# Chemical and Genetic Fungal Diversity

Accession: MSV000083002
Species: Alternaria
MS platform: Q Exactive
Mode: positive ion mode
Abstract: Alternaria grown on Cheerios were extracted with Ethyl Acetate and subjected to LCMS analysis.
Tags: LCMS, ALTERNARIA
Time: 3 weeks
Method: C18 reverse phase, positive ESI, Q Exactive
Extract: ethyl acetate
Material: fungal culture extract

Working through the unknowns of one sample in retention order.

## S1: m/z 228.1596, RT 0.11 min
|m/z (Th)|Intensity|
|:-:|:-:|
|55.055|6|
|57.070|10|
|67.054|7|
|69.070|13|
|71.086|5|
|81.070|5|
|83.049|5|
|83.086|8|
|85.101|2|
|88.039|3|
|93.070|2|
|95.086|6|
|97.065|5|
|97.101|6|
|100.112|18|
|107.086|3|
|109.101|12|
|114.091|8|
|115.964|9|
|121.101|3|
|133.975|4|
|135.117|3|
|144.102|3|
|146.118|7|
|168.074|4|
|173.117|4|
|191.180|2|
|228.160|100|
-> Tentative composition C12H22NO3+. This scan alone may not settle the call.
Fragment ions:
  228.160 = C12H22NO3+ (precursor)
  173.117 = C9H17O3+
  146.118 = C7H16NO2+
  144.102 = C7H14NO2+
  135.117 = C10H15+
  121.101 = C9H13+
  114.091 = C6H12NO+
  109.101 = C8H13+
  107.086 = C8H11+
  100.112 = C6H14N+
  97.101 = C7H13+
  97.065 = C6H9O+
  95.086 = C7H11+
  93.070 = C7H9+
  88.039 = C3H6NO2+
  85.101 = C6H13+
  83.086 = C6H11+
  83.049 = C5H7O+
  81.070 = C6H9+
  71.086 = C5H11+
  69.070 = C5H9+
  67.054 = C5H7+
  57.070 = C4H9+
  55.055 = C4H7+

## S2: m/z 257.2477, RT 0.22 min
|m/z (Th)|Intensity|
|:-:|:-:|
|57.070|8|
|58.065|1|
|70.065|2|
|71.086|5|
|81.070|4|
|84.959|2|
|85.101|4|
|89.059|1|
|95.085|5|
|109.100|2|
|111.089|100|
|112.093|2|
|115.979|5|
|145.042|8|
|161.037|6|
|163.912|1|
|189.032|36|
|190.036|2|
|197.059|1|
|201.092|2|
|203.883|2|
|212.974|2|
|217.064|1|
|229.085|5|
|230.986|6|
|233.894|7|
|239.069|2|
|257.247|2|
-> Tentative composition C16H33O2+. Much of the strong signal is not assigned to this ion.

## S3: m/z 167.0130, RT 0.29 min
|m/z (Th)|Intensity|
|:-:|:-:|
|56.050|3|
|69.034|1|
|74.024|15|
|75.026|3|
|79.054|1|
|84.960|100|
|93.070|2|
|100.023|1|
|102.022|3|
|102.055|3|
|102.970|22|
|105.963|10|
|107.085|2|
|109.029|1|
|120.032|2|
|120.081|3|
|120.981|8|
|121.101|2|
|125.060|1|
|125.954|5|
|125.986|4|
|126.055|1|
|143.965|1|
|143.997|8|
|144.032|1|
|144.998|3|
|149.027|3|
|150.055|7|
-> Reads as calcium adduct ion (CaC5H7N2O2+). This scan alone may not settle the call.
